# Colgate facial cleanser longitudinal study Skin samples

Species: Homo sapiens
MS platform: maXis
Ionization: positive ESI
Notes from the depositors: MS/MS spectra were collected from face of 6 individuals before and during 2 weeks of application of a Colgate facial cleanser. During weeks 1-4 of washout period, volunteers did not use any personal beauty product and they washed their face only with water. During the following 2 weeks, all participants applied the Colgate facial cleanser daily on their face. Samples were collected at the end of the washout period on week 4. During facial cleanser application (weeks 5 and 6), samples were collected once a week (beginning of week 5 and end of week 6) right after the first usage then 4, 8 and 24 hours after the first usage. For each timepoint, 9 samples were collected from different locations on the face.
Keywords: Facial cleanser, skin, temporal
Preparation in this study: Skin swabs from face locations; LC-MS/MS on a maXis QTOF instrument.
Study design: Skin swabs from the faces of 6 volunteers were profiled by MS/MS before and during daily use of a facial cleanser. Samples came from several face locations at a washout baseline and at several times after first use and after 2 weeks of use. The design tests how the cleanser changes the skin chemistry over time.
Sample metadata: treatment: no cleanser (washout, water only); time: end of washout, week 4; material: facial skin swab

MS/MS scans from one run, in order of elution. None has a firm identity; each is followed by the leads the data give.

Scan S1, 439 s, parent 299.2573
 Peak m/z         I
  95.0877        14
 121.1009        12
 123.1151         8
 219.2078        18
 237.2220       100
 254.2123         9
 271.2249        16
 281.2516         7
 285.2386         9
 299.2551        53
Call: Composition C18H35O3+; not identified further. A better scan would help confirm this. (p = 0.95).
Peak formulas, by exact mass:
  121.1009 = C9H13+
  237.2220 = C16H29O+ loss of C2H6O2
  271.2249 = C16H31O3+ loss of C2H4
  299.2551 = precursor

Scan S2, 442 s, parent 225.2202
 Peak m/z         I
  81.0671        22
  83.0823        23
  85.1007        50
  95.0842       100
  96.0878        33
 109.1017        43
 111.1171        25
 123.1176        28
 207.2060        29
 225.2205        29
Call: Composition C15H29O+; not identified further. A better scan would help confirm this. (p = 0.98).
Peak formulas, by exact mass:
  85.1007 = C6H13+
  95.0842 = C7H11+
  109.1017 = C8H13+
  111.1171 = C8H15+
  123.1176 = C9H15+
  225.2205 = precursor
Ranked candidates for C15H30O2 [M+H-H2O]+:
  18% Pentadecanoic acid, CCCCCCCCCCCCCCC(=O)O
  7% 2-hydroxypentadecan-4-one, CCCCCCCCCCCC(=O)CC(C)O
  5% 1-hydroxypentadecan-4-one, CCCCCCCCCCCC(=O)CCCO
  70% none of these

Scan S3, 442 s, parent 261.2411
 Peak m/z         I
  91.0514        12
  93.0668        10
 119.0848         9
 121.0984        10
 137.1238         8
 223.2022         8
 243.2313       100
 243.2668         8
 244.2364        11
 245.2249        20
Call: Ion formula probably C15H33O3+. A better scan would help confirm this. (p = 0.73).
Peak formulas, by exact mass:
  243.2313 = C15H31O2+ loss of H2O

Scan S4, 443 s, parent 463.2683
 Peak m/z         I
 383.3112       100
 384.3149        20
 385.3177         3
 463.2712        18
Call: Likely 2-[2-(2-pentadecoxyethoxy)ethoxy]ethyl hydrogen sulfate, CCCCCCCCCCCCCCCOCCOCCOCCOS(=O)(=O)O or a close isomer (C21H44O7S, [M+Na]+). Class: Organic sulfuric acids and derivatives. (p = 0.71).
Peak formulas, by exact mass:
  383.3112 = C21H44NaO4+ loss of SO3
  463.2712 = precursor
Ranked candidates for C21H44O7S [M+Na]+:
  71% 2-[2-(2-pentadecoxyethoxy)ethoxy]ethyl hydrogen sulfate, CCCCCCCCCCCCCCCOCCOCCOCCOS(=O)(=O)O
  29% none of these

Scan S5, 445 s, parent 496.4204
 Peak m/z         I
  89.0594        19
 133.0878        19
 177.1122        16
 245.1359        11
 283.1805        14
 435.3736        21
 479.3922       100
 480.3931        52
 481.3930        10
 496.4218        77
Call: Likely formula C26H54O7 ([M+NH4]+, ion C26H58NO7+). A better scan would help confirm this. (p = 0.70).
Peak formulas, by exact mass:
  245.1359 = C12H21O5+
  479.3922 = C26H55O7+ loss of NH3
  496.4218 = precursor
Ranked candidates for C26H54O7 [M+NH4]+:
  24% 3,6,9,12,15,18-Hexaoxadotriacontan-1-ol, CCCCCCCCCCCCCCOCCOCCOCCOCCOCCOCCO
  76% none of these

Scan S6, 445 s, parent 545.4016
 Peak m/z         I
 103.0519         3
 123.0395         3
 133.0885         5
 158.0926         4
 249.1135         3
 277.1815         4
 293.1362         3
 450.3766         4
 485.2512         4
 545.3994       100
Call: Ion formula probably C28H58NaO8+. Another ion of the same compound would help confirm this.

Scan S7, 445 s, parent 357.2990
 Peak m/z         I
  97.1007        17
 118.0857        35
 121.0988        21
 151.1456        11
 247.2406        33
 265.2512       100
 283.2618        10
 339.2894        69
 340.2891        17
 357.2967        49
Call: Likely formula C21H40O4 ([M+H]+, ion C21H41O4+). Class: Glycerolipids. (p = 0.95).
Peak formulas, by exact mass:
  97.1007 = C7H13+
  247.2406 = C18H31+
  265.2512 = C18H33O+ loss of C3H8O3
  283.2618 = C18H35O2+ loss of C3H6O2
  339.2894 = C21H39O3+ loss of H2O
  357.2967 = precursor

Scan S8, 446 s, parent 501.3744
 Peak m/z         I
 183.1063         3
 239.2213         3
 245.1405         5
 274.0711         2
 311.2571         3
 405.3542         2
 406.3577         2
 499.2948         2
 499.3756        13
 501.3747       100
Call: Ion formula probably C26H54NaO7+. Another ion of the same compound would help confirm this.

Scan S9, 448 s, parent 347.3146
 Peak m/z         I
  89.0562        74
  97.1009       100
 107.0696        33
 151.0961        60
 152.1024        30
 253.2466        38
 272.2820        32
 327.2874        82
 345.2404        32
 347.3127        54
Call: Composition C20H43O4+; not identified further. A better scan would help confirm this.

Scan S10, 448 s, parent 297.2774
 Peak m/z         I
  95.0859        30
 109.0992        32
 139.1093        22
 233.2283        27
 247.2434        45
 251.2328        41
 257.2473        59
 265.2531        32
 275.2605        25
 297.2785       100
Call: Composition C19H37O2+; not identified further.

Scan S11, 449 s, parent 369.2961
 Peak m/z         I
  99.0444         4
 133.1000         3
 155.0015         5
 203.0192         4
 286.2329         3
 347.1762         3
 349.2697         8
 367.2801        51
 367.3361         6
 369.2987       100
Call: Ion formula probably C22H41O4+. A better scan would help confirm this.

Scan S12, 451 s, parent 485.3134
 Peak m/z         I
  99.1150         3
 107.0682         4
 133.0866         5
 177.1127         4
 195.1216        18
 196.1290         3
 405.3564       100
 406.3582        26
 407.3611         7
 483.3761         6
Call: [M+H]+ of C23H48O8S; a weak lead is CCCCCCCCCCCCCCCOCCOCCOCCOCCOS(=O)(=O)O or something close to it. Class: Organic sulfuric acids and derivatives. (p = 0.50).
Peak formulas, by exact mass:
  133.0866 = C6H13O3+
  195.1216 = C8H19O5+
  405.3564 = C23H49O5+ loss of SO3
Ranked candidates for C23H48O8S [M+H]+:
  50% CCCCCCCCCCCCCCCOCCOCCOCCOCCOS(=O)(=O)O
  50% none of these

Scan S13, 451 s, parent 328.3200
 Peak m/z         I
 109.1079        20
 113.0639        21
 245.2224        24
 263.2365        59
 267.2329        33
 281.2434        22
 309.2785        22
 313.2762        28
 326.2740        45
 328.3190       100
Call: Ion formula probably C20H42NO2+. Much of the strong signal is not assigned to this ion.

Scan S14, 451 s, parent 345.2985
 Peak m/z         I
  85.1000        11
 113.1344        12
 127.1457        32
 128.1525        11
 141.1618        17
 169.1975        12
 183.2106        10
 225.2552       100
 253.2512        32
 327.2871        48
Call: Composition C20H41O4+; not identified further. A better scan would help confirm this. Much of the strong signal is not assigned to this ion.

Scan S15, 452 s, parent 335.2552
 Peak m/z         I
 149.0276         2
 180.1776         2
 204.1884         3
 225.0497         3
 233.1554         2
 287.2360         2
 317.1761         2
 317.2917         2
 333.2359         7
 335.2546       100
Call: Ion formula probably C21H35O3+. A better scan would help confirm this.

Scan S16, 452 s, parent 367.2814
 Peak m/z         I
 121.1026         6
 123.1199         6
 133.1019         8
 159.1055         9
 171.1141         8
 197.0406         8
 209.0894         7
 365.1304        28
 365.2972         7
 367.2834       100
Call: Composition C20H40NaO4+; not identified further. Another ion of the same compound would help confirm this.

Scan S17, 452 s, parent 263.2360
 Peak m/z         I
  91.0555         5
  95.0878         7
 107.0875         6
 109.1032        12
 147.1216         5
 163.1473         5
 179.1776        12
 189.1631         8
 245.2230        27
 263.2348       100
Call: Composition C18H31O+; not identified further. A better scan would help confirm this.

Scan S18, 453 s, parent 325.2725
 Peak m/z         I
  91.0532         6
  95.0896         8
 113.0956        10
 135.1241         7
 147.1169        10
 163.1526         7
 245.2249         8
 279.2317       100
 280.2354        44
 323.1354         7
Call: Neutral losses: C2H6O to 279.2317.

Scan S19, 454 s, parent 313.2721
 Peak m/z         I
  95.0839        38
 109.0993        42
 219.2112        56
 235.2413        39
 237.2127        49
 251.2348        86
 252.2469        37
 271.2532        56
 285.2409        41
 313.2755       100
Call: Ion formula probably C19H37O3+. Much of the strong signal is not assigned to this ion.

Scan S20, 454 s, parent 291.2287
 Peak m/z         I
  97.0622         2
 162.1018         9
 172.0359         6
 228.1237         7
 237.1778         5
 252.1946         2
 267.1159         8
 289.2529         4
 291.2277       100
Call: Composition C17H32NaO2+; not identified further. Another ion of the same compound would help confirm this.

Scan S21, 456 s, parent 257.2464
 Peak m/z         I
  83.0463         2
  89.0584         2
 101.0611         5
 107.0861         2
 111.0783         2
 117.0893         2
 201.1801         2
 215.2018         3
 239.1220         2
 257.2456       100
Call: Composition C16H33O2+; not identified further.

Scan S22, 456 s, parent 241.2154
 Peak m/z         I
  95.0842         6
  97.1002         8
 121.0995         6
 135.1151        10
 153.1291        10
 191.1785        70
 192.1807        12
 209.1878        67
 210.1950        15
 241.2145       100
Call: Ion formula probably C15H29O2+. A better scan would help confirm this.

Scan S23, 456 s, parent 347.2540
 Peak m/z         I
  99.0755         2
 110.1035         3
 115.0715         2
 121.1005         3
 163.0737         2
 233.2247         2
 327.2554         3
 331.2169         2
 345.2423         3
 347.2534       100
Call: Ion formula probably C20H36NaO3+. Another ion of the same compound would help confirm this.

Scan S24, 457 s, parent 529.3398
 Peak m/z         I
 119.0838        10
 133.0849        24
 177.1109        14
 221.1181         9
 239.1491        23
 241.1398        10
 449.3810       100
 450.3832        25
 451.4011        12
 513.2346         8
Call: Likely formula C25H52O9S ([M+H]+, ion C25H53O9S+). A better scan would help confirm this. (p = 0.86).
Peak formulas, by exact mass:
  133.0849 = C6H13O3+
  177.1109 = C8H17O4+
  221.1181 = C13H17O3+
  239.1491 = C10H23O6+
  449.3810 = C25H53O6+ loss of SO3
Ranked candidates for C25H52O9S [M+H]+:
  38% CCCCCCCCCCCCCCCOCCOCCOCCOCCOCCOS(=O)(=O)O
  62% none of these

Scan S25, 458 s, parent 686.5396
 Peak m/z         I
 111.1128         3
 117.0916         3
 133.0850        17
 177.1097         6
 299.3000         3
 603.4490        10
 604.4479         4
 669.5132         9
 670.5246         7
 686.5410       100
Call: Likely formula C35H72O11 ([M+NH4]+, ion C35H76NO11+).

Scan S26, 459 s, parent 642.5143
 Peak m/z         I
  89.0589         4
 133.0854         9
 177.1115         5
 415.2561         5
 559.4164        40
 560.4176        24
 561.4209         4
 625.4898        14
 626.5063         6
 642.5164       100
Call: Ion formula probably C33H72NO10+.

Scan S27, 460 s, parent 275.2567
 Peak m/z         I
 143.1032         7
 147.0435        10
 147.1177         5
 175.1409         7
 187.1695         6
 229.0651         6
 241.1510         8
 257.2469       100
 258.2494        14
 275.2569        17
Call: Ion formula probably C16H35O3+. A better scan would help confirm this. (p = 0.69).
Peak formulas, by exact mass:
  187.1695 = C11H23O2+ loss of C5H12O
  257.2469 = C16H33O2+ loss of H2O
  275.2569 = precursor

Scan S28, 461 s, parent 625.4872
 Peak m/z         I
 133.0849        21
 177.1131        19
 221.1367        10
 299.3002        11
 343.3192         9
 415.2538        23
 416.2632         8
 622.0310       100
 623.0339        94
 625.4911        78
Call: Ion formula probably C33H69O10+. Much of the strong signal is not assigned to this ion.

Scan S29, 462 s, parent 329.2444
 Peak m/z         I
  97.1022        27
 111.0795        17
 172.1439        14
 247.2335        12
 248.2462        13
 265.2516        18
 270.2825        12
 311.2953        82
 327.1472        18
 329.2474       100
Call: Composition C20H34NaO2+; not identified further. Another ion of the same compound would help confirm this.

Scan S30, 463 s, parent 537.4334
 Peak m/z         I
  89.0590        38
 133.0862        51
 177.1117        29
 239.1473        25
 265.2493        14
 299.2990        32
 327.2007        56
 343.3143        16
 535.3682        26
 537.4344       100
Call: Composition C29H61O8+; not identified further. A better scan would help confirm this.
